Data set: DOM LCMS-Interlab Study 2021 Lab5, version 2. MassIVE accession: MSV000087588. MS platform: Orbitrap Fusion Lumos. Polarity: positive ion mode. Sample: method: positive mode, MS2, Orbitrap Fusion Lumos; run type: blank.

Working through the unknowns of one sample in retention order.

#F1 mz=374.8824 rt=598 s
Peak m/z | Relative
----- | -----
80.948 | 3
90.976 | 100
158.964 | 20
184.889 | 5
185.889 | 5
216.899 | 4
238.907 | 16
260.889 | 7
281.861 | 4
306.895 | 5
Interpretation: Likely inorganic or metal-containing ion. (p = 0.80)

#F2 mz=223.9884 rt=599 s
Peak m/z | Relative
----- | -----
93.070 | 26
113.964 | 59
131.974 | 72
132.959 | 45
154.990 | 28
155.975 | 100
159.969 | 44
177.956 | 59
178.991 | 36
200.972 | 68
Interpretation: Likely inorganic or metal-containing ion. (p = 0.80)

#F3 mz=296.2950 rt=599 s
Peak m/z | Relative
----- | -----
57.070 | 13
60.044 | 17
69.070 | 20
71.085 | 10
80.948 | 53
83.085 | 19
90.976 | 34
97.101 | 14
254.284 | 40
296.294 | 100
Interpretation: The ion is C19H38NO+. (p = 1.00).
Fragment ions: 57.070 = C4H9+ | 60.044 = C2H6NO+ | 69.070 = C5H9+ | 71.085 = C5H11+ | 83.085 = C6H11+ | 97.101 = C7H13+ | 254.284 = C17H36N+ | 296.294 = C19H38NO+ (precursor)

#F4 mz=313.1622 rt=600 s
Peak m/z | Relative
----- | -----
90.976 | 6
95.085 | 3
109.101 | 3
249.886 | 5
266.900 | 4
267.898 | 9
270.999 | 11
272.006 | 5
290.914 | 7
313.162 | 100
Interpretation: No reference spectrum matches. No formula scored well. By mass alone: 109.101 C8H13+, 95.085 C7H11+.

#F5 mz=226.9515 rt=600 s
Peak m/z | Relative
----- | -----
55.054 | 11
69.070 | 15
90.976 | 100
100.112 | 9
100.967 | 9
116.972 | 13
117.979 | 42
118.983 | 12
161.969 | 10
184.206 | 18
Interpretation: Likely inorganic or metal-containing ion. This scan alone may not settle the call. (p = 0.78)

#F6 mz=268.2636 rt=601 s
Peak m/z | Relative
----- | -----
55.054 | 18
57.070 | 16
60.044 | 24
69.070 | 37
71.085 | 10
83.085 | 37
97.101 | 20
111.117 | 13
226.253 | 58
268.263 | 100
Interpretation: Best ion formula, uncertain: C17H34NO+. (p = 0.88).
Fragment ions: 55.054 = C4H7+ | 57.070 = C4H9+ | 60.044 = C2H6NO+ | 69.070 = C5H9+ | 71.085 = C5H11+ | 83.085 = C6H11+ | 97.101 = C7H13+ | 111.117 = C8H15+ | 226.253 = C15H32N+ | 268.263 = C17H34NO+ (precursor)

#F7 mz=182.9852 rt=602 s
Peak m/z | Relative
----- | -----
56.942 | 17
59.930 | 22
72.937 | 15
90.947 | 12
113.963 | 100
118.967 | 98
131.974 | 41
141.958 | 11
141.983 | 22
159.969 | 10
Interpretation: Likely inorganic or metal-containing ion. (p = 0.80)

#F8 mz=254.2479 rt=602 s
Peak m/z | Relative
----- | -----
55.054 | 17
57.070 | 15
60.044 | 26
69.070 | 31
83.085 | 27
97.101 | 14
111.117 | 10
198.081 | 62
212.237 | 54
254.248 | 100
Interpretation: The ion is C16H32NO+. (p = 0.99).
Fragment ions: 55.054 = C4H7+ | 57.070 = C4H9+ | 60.044 = C2H6NO+ | 69.070 = C5H9+ | 83.085 = C6H11+ | 97.101 = C7H13+ | 111.117 = C8H15+ | 212.237 = C14H30N+ | 254.248 = C16H32NO+ (precursor)
Possible structures (probability): N-(3-hydroxytetradecan-2-yl)acetamide, CCCCCCCCCCCC(O)C(C)NC(C)=O as [M+H-H2O]+ (0.30) | N-[(Z)-tetradec-9-enyl]acetamide, CCCCC=CCCCCCCCCNC(C)=O as [M+H]+ (0.09) | not listed (0.61)

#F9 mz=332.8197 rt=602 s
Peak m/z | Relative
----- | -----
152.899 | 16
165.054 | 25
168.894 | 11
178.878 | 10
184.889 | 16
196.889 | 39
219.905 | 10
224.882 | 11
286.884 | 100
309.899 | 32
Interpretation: Likely inorganic or metal-containing ion. (p = 0.80)

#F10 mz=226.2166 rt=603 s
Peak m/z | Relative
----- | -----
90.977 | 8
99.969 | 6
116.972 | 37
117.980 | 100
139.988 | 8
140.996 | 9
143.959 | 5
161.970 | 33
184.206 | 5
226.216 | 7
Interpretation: Best ion formula, uncertain: C14H28NO+. This spectrum alone may not be enough to confirm it. Much of the strong signal is not assigned to this ion.

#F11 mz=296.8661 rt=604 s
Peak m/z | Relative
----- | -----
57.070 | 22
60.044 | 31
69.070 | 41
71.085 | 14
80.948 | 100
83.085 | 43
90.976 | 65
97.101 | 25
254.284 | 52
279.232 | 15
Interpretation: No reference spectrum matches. No formula scored well. By mass alone: 83.085 C6H11+, 71.085 C5H11+, 69.070 C5H9+, 60.044 C2H6NO+, 57.070 C4H9+.

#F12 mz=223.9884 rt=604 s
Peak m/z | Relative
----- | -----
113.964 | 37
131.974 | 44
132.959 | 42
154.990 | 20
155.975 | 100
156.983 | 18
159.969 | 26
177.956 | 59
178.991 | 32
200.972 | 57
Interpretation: Likely inorganic or metal-containing ion. (p = 0.80)

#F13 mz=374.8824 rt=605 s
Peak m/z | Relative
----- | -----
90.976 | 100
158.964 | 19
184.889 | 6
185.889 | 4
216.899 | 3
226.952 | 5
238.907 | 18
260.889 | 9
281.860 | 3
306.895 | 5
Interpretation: Likely inorganic or metal-containing ion. (p = 0.80)

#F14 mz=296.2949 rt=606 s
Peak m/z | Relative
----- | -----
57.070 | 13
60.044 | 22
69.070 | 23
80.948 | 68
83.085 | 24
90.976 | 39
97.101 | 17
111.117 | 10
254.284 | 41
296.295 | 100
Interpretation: The ion is C19H38NO+. (p = 1.00).
Fragment ions: 57.070 = C4H9+ | 60.044 = C2H6NO+ | 69.070 = C5H9+ | 83.085 = C6H11+ | 97.101 = C7H13+ | 111.117 = C8H15+ | 254.284 = C17H36N+ | 296.295 = C19H38NO+ (precursor)

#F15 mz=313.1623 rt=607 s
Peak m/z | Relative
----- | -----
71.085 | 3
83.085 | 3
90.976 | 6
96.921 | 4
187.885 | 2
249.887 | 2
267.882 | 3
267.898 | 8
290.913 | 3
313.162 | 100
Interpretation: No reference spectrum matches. No formula scored well. By mass alone: 83.085 C6H11+, 71.085 C5H11+.

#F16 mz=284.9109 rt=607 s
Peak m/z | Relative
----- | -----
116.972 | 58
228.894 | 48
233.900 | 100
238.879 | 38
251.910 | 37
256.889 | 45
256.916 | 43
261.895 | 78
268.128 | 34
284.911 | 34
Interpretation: Likely inorganic or metal-containing ion. (p = 0.80)

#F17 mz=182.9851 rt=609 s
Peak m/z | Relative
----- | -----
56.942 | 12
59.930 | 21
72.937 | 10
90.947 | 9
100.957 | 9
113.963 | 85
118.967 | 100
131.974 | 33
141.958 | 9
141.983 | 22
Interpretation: Likely inorganic or metal-containing ion. (p = 0.80)

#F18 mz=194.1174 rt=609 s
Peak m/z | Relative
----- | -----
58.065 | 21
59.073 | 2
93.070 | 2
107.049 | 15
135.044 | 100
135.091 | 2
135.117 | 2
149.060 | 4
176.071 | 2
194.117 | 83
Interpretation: Ion C11H16NO2+, likely [M]+ of C11H16NO2; structure open. (p = 0.87).
Fragment ions: 58.065 = C3H8N+ | 107.049 = C7H7O+ | 135.044 = C8H7O2+ | 194.117 = C11H16NO2+ (precursor)
Possible structures for C11H16NO2 [M]+ (probability): (4-carboxyphenyl)methyl-trimethylazanium, C[N+](C)(C)Cc1ccc(C(=O)O)cc1 (0.57) | (3-carboxyphenyl)methyl-trimethylazanium, C[N+](C)(C)Cc1cccc(C(=O)O)c1 (0.06) | not listed (0.37)

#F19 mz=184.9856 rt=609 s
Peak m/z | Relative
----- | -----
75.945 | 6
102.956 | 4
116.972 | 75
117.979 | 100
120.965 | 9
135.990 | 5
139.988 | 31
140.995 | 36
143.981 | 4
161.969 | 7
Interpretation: Likely inorganic or metal-containing ion. (p = 0.80)

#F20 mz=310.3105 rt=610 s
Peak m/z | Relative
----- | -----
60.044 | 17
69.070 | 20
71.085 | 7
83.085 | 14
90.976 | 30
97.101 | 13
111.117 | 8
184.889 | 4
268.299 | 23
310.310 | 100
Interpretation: The ion is C20H40NO+. (p = 1.00).
Fragment ions: 60.044 = C2H6NO+ | 69.070 = C5H9+ | 71.085 = C5H11+ | 83.085 = C6H11+ | 97.101 = C7H13+ | 111.117 = C8H15+ | 268.299 = C18H38N+ | 310.310 = C20H40NO+ (precursor)
Possible structures for C20H39NO [M+H]+ (probability): N-[(Z)-octadec-9-enyl]acetamide, CCCCCCCCC=CCCCCCCCCNC(C)=O (0.30) | not listed (0.70)

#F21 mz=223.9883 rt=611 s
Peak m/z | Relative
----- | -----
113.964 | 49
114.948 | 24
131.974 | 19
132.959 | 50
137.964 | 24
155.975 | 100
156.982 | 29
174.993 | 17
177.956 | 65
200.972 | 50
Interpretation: Likely inorganic or metal-containing ion. (p = 0.80)

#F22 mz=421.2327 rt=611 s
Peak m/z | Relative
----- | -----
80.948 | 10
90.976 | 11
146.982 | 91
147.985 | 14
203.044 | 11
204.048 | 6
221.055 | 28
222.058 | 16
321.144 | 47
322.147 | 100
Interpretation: Ion C18H39NaO7P+, likely [M+Na]+ of C18H39O7P; structure open. Likely class: Organic phosphoric acids and derivatives. (p = 0.90).
Fragment ions: 146.982 = C2H5NaO4P+ | 203.044 = C6H13NaO4P+ | 221.055 = C6H15NaO5P+ | 321.144 = C12H27NaO6P+
Possible structures for C18H39O7P [M+Na]+ (probability): Tri(butoxyethyl)phosphate, CCCCOCCOP(=O)(OCCOCCCC)OCCOCCCC (0.16) | not listed (0.84)

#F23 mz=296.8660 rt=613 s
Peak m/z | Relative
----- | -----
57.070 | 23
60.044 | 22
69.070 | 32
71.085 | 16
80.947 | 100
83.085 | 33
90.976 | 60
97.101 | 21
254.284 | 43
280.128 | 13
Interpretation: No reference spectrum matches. No formula scored well. By mass alone: 83.085 C6H11+, 71.085 C5H11+, 69.070 C5H9+, 60.044 C2H6NO+, 57.070 C4H9+.

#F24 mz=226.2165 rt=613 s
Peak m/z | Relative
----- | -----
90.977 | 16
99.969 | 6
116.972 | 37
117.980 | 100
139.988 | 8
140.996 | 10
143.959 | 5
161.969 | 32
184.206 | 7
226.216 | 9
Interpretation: Best ion formula, uncertain: C14H28NO+. Another ion of the same compound would help confirm this. Much of the strong signal is not assigned to this ion.

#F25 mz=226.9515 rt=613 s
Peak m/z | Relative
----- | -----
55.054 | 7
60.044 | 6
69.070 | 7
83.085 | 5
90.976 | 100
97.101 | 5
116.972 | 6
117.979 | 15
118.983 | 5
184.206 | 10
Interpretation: Reads as salt cluster ion (C3HO4F3Na3+). (p = 0.95)

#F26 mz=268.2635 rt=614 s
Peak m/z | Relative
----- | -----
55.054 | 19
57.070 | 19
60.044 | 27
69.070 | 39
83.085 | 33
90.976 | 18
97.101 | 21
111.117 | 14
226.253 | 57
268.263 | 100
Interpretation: Best ion formula, uncertain: C17H34NO+. (p = 0.88).
Fragment ions: 55.054 = C4H7+ | 57.070 = C4H9+ | 60.044 = C2H6NO+ | 69.070 = C5H9+ | 83.085 = C6H11+ | 97.101 = C7H13+ | 111.117 = C8H15+ | 226.253 = C15H32N+ | 268.263 = C17H34NO+ (precursor)

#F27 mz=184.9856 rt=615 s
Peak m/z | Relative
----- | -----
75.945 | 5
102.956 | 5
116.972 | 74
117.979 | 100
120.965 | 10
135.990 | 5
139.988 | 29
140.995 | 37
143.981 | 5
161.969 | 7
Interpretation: Likely inorganic or metal-containing ion. (p = 0.80)

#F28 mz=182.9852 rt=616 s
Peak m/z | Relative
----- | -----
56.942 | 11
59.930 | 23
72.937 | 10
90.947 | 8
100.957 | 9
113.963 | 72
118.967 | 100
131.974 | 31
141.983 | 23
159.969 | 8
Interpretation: Likely inorganic or metal-containing ion. (p = 0.80)

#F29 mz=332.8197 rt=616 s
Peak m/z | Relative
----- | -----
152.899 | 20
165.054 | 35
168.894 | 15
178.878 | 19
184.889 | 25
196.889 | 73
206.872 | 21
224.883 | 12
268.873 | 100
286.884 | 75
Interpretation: Likely inorganic or metal-containing ion. (p = 0.80)

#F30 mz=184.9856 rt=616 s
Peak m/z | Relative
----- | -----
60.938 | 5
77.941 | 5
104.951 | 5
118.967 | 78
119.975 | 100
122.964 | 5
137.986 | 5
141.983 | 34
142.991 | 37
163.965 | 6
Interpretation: Likely inorganic or metal-containing ion. (p = 0.80)
